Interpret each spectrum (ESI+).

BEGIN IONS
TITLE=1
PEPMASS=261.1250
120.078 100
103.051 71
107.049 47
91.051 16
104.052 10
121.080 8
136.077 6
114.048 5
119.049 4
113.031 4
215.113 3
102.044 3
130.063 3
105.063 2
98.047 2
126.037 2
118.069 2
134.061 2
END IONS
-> Tentative composition C14H17N2O3+. This scan alone may not settle the call. Confidence 0.74. Retention 6.7 min.
Assigned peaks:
136.077: C8H10NO+
119.049: C8H7O+
107.049: C7H7O+
103.051: C3H7N2O2+
91.051: C2H7N2O2+

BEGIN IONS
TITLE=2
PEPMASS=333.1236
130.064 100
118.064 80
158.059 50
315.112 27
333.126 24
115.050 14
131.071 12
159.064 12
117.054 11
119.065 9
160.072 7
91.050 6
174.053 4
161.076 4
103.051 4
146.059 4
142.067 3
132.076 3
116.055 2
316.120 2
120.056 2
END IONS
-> Tentative composition C20H17N2O3+. Confidence 0.65. Retention 7.2 min.
Possible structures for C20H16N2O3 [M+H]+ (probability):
[2-(1H-indol-3-yl)acetyl] 2-(1H-indol-3-yl)acetate, O=C(Cc1c[nH]c2ccccc12)OC(=O)Cc1c[nH]c2ccccc12 0.31
[2-(1H-indol-3-yl)-2-oxoethyl] 2-(1H-indol-3-yl)acetate, O=C(Cc1c[nH]c2ccccc12)OCC(=O)c1c[nH]c2ccccc12 0.05
[2-(1H-indol-2-yl)acetyl] 2-(1H-indol-2-yl)acetate, O=C(Cc1cc2ccccc2[nH]1)OC(=O)Cc1cc2ccccc2[nH]1 0.03
not listed 0.61
Assigned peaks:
315.112: C20H15N2O2+ (loss of H2O)
174.053: C10H8NO2+
158.059: C10H8NO+
130.064: C9H8N+
118.064: C8H8N+
117.054: C5H9O3+
115.050: C4H7N2O2+
91.050: C2H7N2O2+

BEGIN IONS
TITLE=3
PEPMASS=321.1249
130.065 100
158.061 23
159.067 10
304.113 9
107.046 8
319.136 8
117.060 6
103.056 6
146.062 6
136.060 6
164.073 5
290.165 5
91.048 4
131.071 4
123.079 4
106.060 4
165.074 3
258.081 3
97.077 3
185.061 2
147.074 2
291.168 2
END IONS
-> Tentative composition C19H17N2O3+. Confidence 0.59. Retention 6.5 min.
Assigned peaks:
130.065: C9H8N+
123.079: C8H11O+
107.046: C2H7N2O3+

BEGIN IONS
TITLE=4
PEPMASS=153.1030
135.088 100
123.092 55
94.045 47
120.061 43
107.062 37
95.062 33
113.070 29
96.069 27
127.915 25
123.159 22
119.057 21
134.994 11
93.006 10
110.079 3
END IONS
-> Neutral losses: CH2O to 123.092. By mass alone: 123.092 C7H11N2+, 95.062 C5H7N2+. Retention 6.2 min.

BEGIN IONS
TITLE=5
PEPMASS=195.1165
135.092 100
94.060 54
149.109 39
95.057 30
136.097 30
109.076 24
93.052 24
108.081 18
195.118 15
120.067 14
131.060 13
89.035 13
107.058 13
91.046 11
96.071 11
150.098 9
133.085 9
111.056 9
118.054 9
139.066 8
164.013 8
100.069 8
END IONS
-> Neutral losses: CH2O2 to 149.109. Retention 6.8 min.

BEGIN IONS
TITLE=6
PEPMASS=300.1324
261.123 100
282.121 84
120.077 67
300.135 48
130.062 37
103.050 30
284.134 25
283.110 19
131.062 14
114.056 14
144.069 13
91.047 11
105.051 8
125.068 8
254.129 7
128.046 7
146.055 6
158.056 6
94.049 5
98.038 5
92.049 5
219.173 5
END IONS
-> C16H18N3O3+; most likely C16H17N3O3 as [M+H]+. No structure assigned. This scan alone may not settle the call. Confidence 0.72. Retention 7.2 min.
Possible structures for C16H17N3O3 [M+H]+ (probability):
O=C1C2CC3(O)c4ccccc4NC3N2C(=O)C2CCCN12 0.35
not listed 0.65
Assigned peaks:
300.135: C16H18N3O3+ precursor
282.121: C16H16N3O2+ (loss of H2O)
261.123: C14H17N2O3+ (loss of C2HN)
254.129: C15H16N3O+ (loss of CH2O2)
158.056: C5H8N3O3+
146.055: C4H8N3O3+
120.077: C3H10N3O2+
114.056: C5H8NO2+
103.050: C3H7N2O2+
94.049: C2H8NO3+

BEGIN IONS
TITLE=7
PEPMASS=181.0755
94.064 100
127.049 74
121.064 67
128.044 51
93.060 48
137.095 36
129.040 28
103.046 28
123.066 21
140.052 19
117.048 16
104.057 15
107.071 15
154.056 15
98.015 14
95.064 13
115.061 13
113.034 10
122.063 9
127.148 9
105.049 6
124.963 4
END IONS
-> Tentative composition C12H9N2+. This ion alone may not settle the call. Much of the strong signal is not assigned to this ion. Retention 6.4 min.

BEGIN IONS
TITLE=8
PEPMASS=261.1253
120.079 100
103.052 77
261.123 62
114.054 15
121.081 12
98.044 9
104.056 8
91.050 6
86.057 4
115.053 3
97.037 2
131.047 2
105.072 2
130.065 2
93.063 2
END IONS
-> Tentative composition C14H17N2O3+. Confidence 0.79. Retention 7.3 min.
Assigned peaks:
261.123: C14H17N2O3+ precursor
120.079: C8H10N+
114.054: C5H8NO2+
91.050: C2H7N2O2+

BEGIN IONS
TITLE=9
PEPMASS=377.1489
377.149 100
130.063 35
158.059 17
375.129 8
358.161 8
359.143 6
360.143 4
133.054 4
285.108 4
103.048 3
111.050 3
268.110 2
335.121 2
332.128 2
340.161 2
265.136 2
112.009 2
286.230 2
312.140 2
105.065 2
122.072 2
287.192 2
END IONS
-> Ranked ion formulas (unconfirmed): C20H20F3N2O2+, score 0.26. Retention 6.6 min.

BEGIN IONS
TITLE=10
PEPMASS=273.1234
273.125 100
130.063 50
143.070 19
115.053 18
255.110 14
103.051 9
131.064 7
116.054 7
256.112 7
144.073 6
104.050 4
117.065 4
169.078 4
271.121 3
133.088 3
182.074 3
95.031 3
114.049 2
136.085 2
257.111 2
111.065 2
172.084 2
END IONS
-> Tentative composition C15H17N2O3+. Confidence 0.65. Retention 6.1 min.
Assigned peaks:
255.110: C15H15N2O2+ (loss of H2O)
143.070: C7H11O3+
130.063: C9H8N+
117.065: C4H9N2O2+
115.053: C9H7+
104.050: C7H6N+
103.051: C3H7N2O2+

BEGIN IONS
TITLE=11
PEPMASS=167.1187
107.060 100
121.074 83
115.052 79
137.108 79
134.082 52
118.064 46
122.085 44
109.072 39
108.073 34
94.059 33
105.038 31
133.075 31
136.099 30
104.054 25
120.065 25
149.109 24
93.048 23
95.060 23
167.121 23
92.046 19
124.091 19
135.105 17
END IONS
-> Tentative composition C9H15N2O+. Much of the strong signal is not assigned to this ion. Retention 7.4 min.

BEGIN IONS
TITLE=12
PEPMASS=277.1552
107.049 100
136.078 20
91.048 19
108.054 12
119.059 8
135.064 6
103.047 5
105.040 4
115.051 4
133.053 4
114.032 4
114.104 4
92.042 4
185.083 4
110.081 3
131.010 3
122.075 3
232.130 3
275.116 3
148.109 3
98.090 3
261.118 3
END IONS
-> [M+H]+ of C15H20N2O3; probably Cyclo(Tyr-Leu), CC(C)CC1NC(=O)C(Cc2ccc(O)cc2)NC1=O or a near isomer. Confidence 0.76. Retention 7.1 min.
Possible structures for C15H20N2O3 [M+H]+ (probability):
Cyclo(Tyr-Leu), CC(C)CC1NC(=O)C(Cc2ccc(O)cc2)NC1=O 0.36
CCC(C)C1NC(=O)C(Cc2ccc(O)cc2)NC1=O 0.14
not listed 0.50
Assigned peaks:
119.059: C7H7N2+
115.051: C4H7N2O2+
107.049: C7H7O+
91.048: C2H7N2O2+

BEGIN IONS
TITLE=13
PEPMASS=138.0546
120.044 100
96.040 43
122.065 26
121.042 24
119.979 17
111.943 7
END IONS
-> The ion is C7H8NO2+. This scan alone may not settle the call. Retention 6.0 min.

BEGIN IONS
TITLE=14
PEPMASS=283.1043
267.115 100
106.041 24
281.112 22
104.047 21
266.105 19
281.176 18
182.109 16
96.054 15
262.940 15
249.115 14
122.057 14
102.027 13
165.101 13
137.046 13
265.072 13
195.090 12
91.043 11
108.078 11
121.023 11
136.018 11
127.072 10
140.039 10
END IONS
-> Neutral losses: H2S to 249.115, C6H10O4 to 137.046. Retention 6.8 min.

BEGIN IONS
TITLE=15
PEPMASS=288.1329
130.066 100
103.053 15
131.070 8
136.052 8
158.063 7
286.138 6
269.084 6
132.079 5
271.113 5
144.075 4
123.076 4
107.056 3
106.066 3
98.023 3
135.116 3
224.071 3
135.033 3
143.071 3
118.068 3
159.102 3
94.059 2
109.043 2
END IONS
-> Ranked ion formulas (unconfirmed): C15H18N3O3+, score 0.13. Retention 6.7 min.

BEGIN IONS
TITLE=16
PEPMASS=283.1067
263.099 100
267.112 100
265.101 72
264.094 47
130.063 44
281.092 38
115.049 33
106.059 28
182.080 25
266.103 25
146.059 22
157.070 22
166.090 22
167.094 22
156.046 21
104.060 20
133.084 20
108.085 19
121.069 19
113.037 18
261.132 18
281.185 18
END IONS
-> Tentative composition C14H16N2NaO3+. This ion alone may not settle the call. Retention 7.3 min.

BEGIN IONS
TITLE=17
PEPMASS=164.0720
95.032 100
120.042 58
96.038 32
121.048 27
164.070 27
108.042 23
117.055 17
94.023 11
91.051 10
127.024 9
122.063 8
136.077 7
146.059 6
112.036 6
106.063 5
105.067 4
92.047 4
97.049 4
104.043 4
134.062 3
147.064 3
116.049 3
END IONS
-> Tentative composition C9H10NO2+. This scan alone may not settle the call. Much of the strong signal is not assigned to this ion. Retention 7.0 min.

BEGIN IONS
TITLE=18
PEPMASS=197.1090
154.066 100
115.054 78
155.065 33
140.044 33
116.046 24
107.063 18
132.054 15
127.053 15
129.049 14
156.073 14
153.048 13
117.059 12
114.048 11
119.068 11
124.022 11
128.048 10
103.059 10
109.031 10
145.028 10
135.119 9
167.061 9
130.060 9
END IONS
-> Tentative composition C13H13N2+. This scan alone may not settle the call. Retention 7.9 min.

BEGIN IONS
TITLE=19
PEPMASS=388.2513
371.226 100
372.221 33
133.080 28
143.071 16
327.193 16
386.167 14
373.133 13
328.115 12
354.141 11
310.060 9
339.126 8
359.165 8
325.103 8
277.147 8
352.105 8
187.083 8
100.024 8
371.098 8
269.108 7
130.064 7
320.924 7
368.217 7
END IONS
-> Tentative composition C16H38NO9+. This scan alone may not settle the call. Confidence 0.79. Retention 6.6 min.
Assigned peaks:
372.221: C15H34NO9+ (loss of CH4)
371.226: C16H35O9+ (loss of NH3)
143.071: C7H11O3+

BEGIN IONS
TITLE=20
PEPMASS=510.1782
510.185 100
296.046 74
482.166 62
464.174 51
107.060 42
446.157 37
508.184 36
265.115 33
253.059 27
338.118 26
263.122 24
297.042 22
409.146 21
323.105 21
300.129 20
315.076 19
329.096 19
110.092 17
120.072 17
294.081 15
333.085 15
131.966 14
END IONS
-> Neutral losses: CH2O2 to 464.174, CH2O2 + H2O to 446.157. Ranked ion formulas (unconfirmed): C22H28N3O11+, score 0.10. Retention 6.0 min.

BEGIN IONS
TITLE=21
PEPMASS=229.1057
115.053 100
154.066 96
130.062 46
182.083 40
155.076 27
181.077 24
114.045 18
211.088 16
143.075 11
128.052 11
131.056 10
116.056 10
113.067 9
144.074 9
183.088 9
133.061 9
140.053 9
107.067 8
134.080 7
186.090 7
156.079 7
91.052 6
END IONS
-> By mass alone: 134.080 C5H12NO3+. Retention 6.0 min.

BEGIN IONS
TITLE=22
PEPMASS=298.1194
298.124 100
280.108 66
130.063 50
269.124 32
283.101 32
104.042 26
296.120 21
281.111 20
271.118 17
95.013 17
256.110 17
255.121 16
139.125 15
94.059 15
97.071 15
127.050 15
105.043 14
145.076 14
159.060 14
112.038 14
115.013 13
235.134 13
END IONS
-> Neutral losses: H2O to 280.108, C2H2O to 256.110. Retention 6.6 min.

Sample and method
Sample origin: Bacteria (unidentified marine isolate)
MS platform: micrOTOF-Q II
Run details: extract: ethyl acetate; method: C18 reverse phase, ESI positive, micrOTOF-Q II; material: bacterial culture extract; medium: A1 liquid medium; insecticidal activity class: C
Dataset: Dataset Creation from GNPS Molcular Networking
